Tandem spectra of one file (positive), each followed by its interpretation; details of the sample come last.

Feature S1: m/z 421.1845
# MAIN PEAKS
149.0229 [C8H5O3+] / 193.0492 [C10H9O4+] / 421.1849 [precursor]
# OTHER PEAKS
217.0843 / 241.1215 [C16H17O2+] / 255.1375 [C17H19O2+] / 261.1094 / 283.1301 / 301.1409 / 329.1373 [C19H21O5+ (C3H8O3 lost)]
Assignment: Best ion formula, uncertain: C22H29O8+. This scan alone may not settle the call. RT = 728 s

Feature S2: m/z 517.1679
# MAIN PEAKS
149.0231 [C8H5O3+] / 193.0494 [C10H9O4+] / 341.0651 [C18H13O7+] / 359.0756 [C18H15O8+] / 385.0911 [C20H17O8+] / 429.1161 [C22H21O9+ (C4H8O2 lost)]
# OTHER PEAKS
133.0285 [C8H5O2+] / 175.0388 [C10H7O3+] / 219.0640 [C12H11O4+] / 371.2388
Assignment: Ion C26H29O11+, likely [M+H]+ of C26H28O11; structure open. Class: Carboxylic acids and derivatives. RT = 728 s.
Chance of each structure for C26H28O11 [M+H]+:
- 9% O=C1OCCOCCOCCOC(=O)c2ccc(cc2)C(=O)OCCOCCOC(=O)c2ccc1cc2 (in silico)
- 3% O=C1OCCOCCOCCOCCOC(=O)c2ccc(cc2)C(=O)OCCOC(=O)c2ccc1cc2 (in silico)
- 88% something else

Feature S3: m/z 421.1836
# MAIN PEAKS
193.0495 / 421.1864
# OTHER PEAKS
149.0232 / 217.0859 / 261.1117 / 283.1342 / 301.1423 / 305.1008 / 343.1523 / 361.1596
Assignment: Not annotated. RT = 729 s

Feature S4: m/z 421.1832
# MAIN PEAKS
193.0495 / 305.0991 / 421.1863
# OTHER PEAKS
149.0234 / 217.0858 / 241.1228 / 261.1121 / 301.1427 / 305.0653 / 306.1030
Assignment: No annotation. RT = 738 s

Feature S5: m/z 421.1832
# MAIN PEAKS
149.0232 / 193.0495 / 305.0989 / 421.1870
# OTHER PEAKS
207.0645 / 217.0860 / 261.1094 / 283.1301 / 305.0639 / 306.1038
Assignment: Tentative formulas, best first: C20H30NaO8+, score 0.15. RT = 739 s

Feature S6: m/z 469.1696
# MAIN PEAKS
99.0074 [C4H3O3+] / 149.0230 [C8H5O3+] / 157.0493 [C7H9O4+] / 189.0544 [C11H9O3+] / 193.0493 [C10H9O4+] / 207.0654 [C11H11O4+] / 255.0855 [C12H15O6+] / 295.1170 [C15H19O6+] / 469.1630
# OTHER PEAKS
233.0802 [C13H13O4+]
Assignment: Ion C22H29O11+, likely [M+H]+ of C22H28O11; structure open. RT = 740 s

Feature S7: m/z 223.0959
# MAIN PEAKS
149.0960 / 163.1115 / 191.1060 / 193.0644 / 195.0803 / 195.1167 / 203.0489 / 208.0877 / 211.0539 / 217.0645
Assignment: Best ion formula, uncertain: C12H15O4+. This scan alone may not settle the call. RT = 745 s

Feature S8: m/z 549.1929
# MAIN PEAKS
193.0493 [C10H9O4+] / 227.0521 [C8H12NaO6+] / 323.1485 [C17H23O6+] / 549.1921 [precursor]
# OTHER PEAKS
217.0854 [C13H13O3+] / 255.0852 [C12H15O6+] / 363.1395 [C17H24NaO7+] / 433.1103 [C19H22NaO10+] / 461.1410 [C21H26NaO10+ (C4H8O2 lost)] / 463.1222
Assignment: Ion C25H34NaO12+, likely [M+Na]+ of C25H34O12; structure open. RT = 761 s

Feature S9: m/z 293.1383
# MAIN PEAKS
149.0231 [C8H5O3+] / 189.0544 [C11H9O3+] / 253.0710 / 253.1066 [C13H17O5+ (C3H4 lost)] / 293.1371 [precursor]
# OTHER PEAKS
167.0335 [C8H7O4+] / 173.0959 [C12H13O+] / 205.1217 [C13H17O2+ (C3H4O3 lost)] / 233.1153 / 261.1102
Assignment: Best ion formula, uncertain: C16H21O5+. RT = 765 s

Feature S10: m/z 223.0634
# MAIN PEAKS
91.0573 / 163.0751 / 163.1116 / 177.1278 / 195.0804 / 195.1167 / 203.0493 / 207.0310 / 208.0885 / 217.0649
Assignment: Not annotated. RT = 770 s

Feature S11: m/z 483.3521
# MAIN PEAKS
59.0489 [C3H7O+] / 117.0908 [C6H13O2+]
# OTHER PEAKS
57.0331 [C3H5O+] / 115.0743 [C6H11O2+] / 135.0797 / 175.1321 / 193.0480 / 215.1049 / 303.1003 / 359.2388
Assignment: Likely PPG (8), CC(O)COC(C)COC(C)COC(C)COC(C)COC(C)COC(C)COC(C)CO (C24H50O9, [M+H]+). Class: Organooxygen compounds. RT = 777 s.
Chance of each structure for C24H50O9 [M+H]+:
- 77% PPG (8), CC(O)COC(C)COC(C)COC(C)COC(C)COC(C)COC(C)COC(C)CO
- 4% CC(O)COC(C)COC(C)COC(C)COCC(C)OCC(C)OCC(C)OCC(C)O
- 19% something else

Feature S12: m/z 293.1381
# MAIN PEAKS
149.0231 [C8H5O3+] / 189.0544 [C11H9O3+] / 253.1068 [C13H17O5+ (C3H4 lost)] / 293.1374 [precursor]
# OTHER PEAKS
133.0279 / 167.0337 [C8H7O4+] / 207.0648 / 233.1134 / 235.0964 / 253.0717
Assignment: Best ion formula, uncertain: C16H21O5+. RT = 778 s

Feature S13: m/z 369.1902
# MAIN PEAKS
149.0232 [C8H5O3+] / 189.0546 [C11H9O3+] / 253.1062 [C13H17O5+] / 293.1380 [C16H21O5+ (C3H8O2 lost)]
# OTHER PEAKS
204.0835 / 207.0659 / 217.0839 / 231.0991 / 309.1450 / 327.0753
Assignment: Ion C19H29O7+, likely [M+H]+ of C19H28O7; structure open. RT = 779 s

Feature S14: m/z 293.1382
# MAIN PEAKS
149.0230 [C8H5O3+] / 189.0542 [C11H9O3+] / 253.1066 [C13H17O5+ (C3H4 lost)] / 293.1373 [precursor]
# OTHER PEAKS
133.0279 / 167.0335 [C8H7O4+] / 207.0646 / 233.1150 / 235.0957 / 253.0715
Assignment: Best ion formula, uncertain: C16H21O5+. RT = 779 s

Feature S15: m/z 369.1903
# MAIN PEAKS
149.0234 [C8H5O3+] / 189.0547 [C11H9O3+] / 207.0653 [C11H11O4+] / 253.1068 [C13H17O5+] / 293.1382 [C16H21O5+ (C3H8O2 lost)]
# OTHER PEAKS
167.0338 [C8H7O4+] / 203.1049 / 217.0839 / 231.1000 / 309.1473
Assignment: Ion C19H29O7+, likely [M+H]+ of C19H28O7; structure open. RT = 780 s

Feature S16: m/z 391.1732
# MAIN PEAKS
149.0231 [C8H5O3+] / 391.1721 [precursor]
# OTHER PEAKS
229.1211 [C15H17O2+] / 253.1231 / 257.1175 [C16H17O3+] / 267.1362 / 285.1486 [C18H21O3+] / 299.1276 [C18H19O4+ (CH9NaO3 lost)] / 313.1417 / 331.1534 [C19H23O5+ (H5NaO2 lost)]
Assignment: Best ion formula, uncertain: C19H28NaO7+. This scan alone may not settle the call. RT = 780 s

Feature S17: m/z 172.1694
# MAIN PEAKS
172.1694 [precursor]
# OTHER PEAKS
60.0441 [C2H6NO+] / 116.1068 [C6H14NO+ (*N(CCCC)C(C)=O)] / 130.1588 [C8H20N+ (C2H2O lost)]
Assignment: Likely N,N-Dibutylacetamide, CCCCN(CCCC)C(C)=O (C10H21NO, [M+H]+). RT = 784 s.
Chance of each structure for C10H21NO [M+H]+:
- 71% N,N-Dibutylacetamide, CCCCN(CCCC)C(C)=O
- 29% something else

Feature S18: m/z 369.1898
# MAIN PEAKS
59.0488 [C3H7O+] / 149.0230 [C8H5O3+] / 163.0386 [C9H7O3+] / 167.0334 [C8H7O4+] / 193.0491 [C10H9O4+] / 207.0648 [C11H11O4+] / 253.1064 [C13H17O5+] / 293.1378 [C16H21O5+ (C3H8O2 lost)]
# OTHER PEAKS
189.0542 [C11H9O3+] / 279.1215 [C15H19O5+ (C4H10O2 lost)]
Assignment: Ion C19H29O7+, likely [M+H]+ of C19H28O7; structure open. RT = 789 s

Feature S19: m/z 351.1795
# MAIN PEAKS
69.0695 [C5H9+] / 149.0229 [C8H5O3+] / 163.0385 [C9H7O3+] / 207.0648 [C11H11O4+] / 217.0853 [C13H13O3+]
# OTHER PEAKS
59.0488 [C3H7O+] / 273.1469 [C17H21O3+ (C2H6O3 lost)] / 275.1257 / 283.0803 / 351.1808 [precursor]
Assignment: Best ion formula, uncertain: C19H27O6+. RT = 795 s

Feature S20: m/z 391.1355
# MAIN PEAKS
149.0230 [C8H5O3+] / 391.1355 [precursor]
# OTHER PEAKS
239.1068 [C16H15O2+] / 271.1320 [C17H19O3+] / 274.1926 / 285.1474 / 299.1265 [C18H19O4+ (H5NaO4 lost)] / 305.0614 / 313.1428 / 331.1553
Assignment: Best ion formula, uncertain: C18H24NaO8+. RT = 797 s

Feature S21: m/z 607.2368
# MAIN PEAKS
149.0231 [C8H5O3+] / 189.0544 [C11H9O3+] / 193.0492 [C10H9O4+] / 207.0641 [C11H11O4+] / 233.0803 [C13H13O4+] / 255.0860 [C12H15O6+] / 295.1173 [C15H19O6+] / 341.0647
# OTHER PEAKS
385.0895 [C18H18NaO8+] / 607.2327 [precursor]
Assignment: Best ion formula, uncertain: C28H40NaO13+. This scan alone may not settle the call. RT = 803 s

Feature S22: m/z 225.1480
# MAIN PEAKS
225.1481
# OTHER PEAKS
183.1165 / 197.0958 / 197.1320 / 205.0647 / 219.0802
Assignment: Best ion formula, uncertain: C13H21O3+. This scan alone may not settle the call. RT = 804 s

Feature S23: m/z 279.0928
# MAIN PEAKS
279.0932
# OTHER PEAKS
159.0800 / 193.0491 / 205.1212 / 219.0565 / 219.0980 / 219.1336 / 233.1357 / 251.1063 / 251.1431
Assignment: Ion formula C18H16OP+; adduct and structure open. RT = 806 s

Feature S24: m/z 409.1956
# MAIN PEAKS
146.9815 [C2H5NaO4P+] / 185.1144 [C8H18NaO3+] / 191.0076 [C4H9NaO5P+] / 247.0701 [C8H17NaO5P+] / 265.0806 [C8H19NaO6P+] / 409.1954 [precursor]
# OTHER PEAKS
89.0593 [C4H9O2+] / 186.1177 / 266.0840 / 321.1431 [C12H27NaO6P+ (C4H8O2 lost)]
Assignment: [M+Na]+ of C16H35O8P; best candidate, uncertain: bis[2-(2-butoxyethoxy)ethyl] hydrogen phosphate, CCCCOCCOCCOP(=O)(O)OCCOCCOCCCC. Class: Organic phosphoric acids and derivatives. RT = 817 s.
Chance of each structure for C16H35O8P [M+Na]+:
- 69% bis[2-(2-butoxyethoxy)ethyl] hydrogen phosphate, CCCCOCCOCCOP(=O)(O)OCCOCCOCCCC
- 31% something else

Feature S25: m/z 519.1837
# MAIN PEAKS
149.0229 [C8H5O3+] / 189.0544 [C11H9O3+] / 193.0489 [C10H9O4+] / 255.0833 / 341.0648 [C18H13O7+] / 403.0995
# OTHER PEAKS
305.0984 / 309.1321 [C16H21O6+] / 375.0676 / 385.0905 [C20H17O8+]
Assignment: Best ion formula, uncertain: C26H31O11+. RT = 823 s

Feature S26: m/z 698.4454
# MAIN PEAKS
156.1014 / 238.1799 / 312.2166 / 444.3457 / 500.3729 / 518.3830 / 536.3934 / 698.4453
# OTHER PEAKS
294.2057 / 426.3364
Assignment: Tentative formulas, best first: C37H64NO11+, score 0.76. Under C37H64NO11+: fragment formulas: 536.3934 C31H54NO6+, 518.3830 C31H52NO5+, 500.3729 C31H50NO4+, 444.3457 C28H46NO3+, 426.3364 C28H44NO2+, 312.2166 C17H30NO4+, 294.2057 C17H28NO3+, 238.1799 C14H24NO2+, 156.1014 C8H14NO2+. Neutral losses: C6H10O5 to 536.3934, C6H12O6 to 518.3830. RT = 827 s

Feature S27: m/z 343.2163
# MAIN PEAKS
313.1698 [C22H21N2+ (C2H6 lost)] / 327.1853 [C23H23N2+ (CH4 lost)] / 328.1931 [C23H24N2+•] / 343.2168 [precursor]
# OTHER PEAKS
158.0965 [C11H12N+] / 203.0938 / 240.2322 / 263.1542 [C18H19N2+ (C6H8 lost)] / 287.1544 [C20H19N2+ (C4H8 lost)] / 341.2015
Assignment: Ion C24H27N2+, likely [M+H]+ of C24H26N2; structure open. RT = 833 s.
Chance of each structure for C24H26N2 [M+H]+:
- 25% CC1=CC(C)(C)Nc2ccc(Cc3ccc4nc(C)cc(C)c4c3)cc21
- 75% something else

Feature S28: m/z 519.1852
# MAIN PEAKS
149.0231 [C8H5O3+] / 189.0541 [C11H9O3+] / 193.0491 [C10H9O4+] / 207.0647 [C11H11O4+] / 341.0649 [C18H13O7+] / 519.1840 [precursor]
# OTHER PEAKS
233.0794 [C13H13O4+] / 255.0838 / 295.1169 [C15H19O6+] / 385.0918 [C20H17O8+]
Assignment: Best ion formula, uncertain: C26H31O11+. RT = 833 s

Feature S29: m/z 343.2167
# MAIN PEAKS
313.1698 [C22H21N2+ (C2H6 lost)] / 327.1854 [C23H23N2+ (CH4 lost)] / 328.1932 [C23H24N2+•] / 343.2169 [precursor]
# OTHER PEAKS
158.0963 [C11H12N+] / 203.0942 / 240.2321 / 263.1544 [C18H19N2+ (C6H8 lost)] / 287.1537 [C20H19N2+ (C4H8 lost)] / 341.2013
Assignment: Ion C24H27N2+, likely [M+H]+ of C24H26N2; structure open. RT = 835 s.
Chance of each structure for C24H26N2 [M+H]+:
- 25% CC1=CC(C)(C)Nc2ccc(Cc3ccc4nc(C)cc(C)c4c3)cc21
- 75% something else

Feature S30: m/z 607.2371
# MAIN PEAKS
149.0232 [C8H5O3+] / 189.0544 [C11H9O3+] / 193.0493 [C10H9O4+] / 227.0526 [C8H12NaO6+] / 255.0849 [C12H15O6+] / 295.1174 [C15H19O6+] / 375.1400 [C18H24NaO7+] / 393.1523 / 491.1530 / 607.2330 [precursor]
Assignment: Ion C28H40NaO13+, likely [M+Na]+ of C28H40O13; structure open. RT = 837 s

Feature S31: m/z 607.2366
# MAIN PEAKS
149.0229 [C8H5O3+] / 189.0541 [C11H9O3+] / 193.0491 [C10H9O4+] / 227.0521 [C8H12NaO6+] / 255.0845 / 295.1169 [C15H19O6+] / 341.0655 / 375.1402 [C18H24NaO7+] / 385.0907 / 491.1526 [C22H28NaO11+]
Assignment: Best ion formula, uncertain: C28H40NaO13+. This scan alone may not settle the call. RT = 838 s

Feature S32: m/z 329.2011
# MAIN PEAKS
314.1772 [C22H22N2+•] / 329.2005 [precursor]
# OTHER PEAKS
158.0962 [C11H12N+] / 189.0781 / 209.0953 / 269.1162 / 269.1519 / 311.1624 / 313.1694 [C22H21N2+ (CH4 lost)] / 327.1853
Assignment: Best ion formula, uncertain: C23H25N2+. RT = 841 s

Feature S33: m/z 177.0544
# MAIN PEAKS
149.0231 [C8H5O3+ (C2H4 lost)]
# OTHER PEAKS
121.0281 / 167.0335
Assignment: [M+H-H2O]+ of C10H10O4; best candidate, uncertain: Monoethyl phthalate, CCOC(=O)c1ccccc1C(=O)O. RT = 842 s.
Chance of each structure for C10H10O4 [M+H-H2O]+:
- 63% Monoethyl phthalate, CCOC(=O)c1ccccc1C(=O)O
- 37% something else

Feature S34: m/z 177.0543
# MAIN PEAKS
149.0230 [C8H5O3+ (C2H4 lost)]
# OTHER PEAKS
117.0693 / 121.0278 / 121.0642 / 131.0854 / 135.0799 / 149.0959 / 159.0803 / 159.1166 / 167.0337
Assignment: [M+H-H2O]+ of C10H10O4; best candidate, uncertain: Monoethyl phthalate, CCOC(=O)c1ccccc1C(=O)O. RT = 843 s.
Chance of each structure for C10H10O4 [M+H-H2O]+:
- 65% Monoethyl phthalate, CCOC(=O)c1ccccc1C(=O)O
- 35% something else

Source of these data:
Source given for the study: environmental samples
Mass spectrometer: Q Exactive
Preparation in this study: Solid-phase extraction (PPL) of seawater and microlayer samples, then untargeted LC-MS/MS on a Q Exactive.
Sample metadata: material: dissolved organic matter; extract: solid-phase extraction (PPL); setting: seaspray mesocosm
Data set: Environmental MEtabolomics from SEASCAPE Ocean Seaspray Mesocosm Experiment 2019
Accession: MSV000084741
